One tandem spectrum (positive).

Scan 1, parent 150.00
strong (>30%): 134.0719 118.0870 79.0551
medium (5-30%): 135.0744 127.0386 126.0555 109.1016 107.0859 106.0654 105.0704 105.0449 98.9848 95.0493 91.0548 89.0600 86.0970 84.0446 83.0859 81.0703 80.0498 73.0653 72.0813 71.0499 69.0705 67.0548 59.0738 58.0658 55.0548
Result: No annotation. Retention 6.9 min.

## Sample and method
Source given for the study: Water
Sample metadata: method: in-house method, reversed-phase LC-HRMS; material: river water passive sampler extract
Keywords: Network
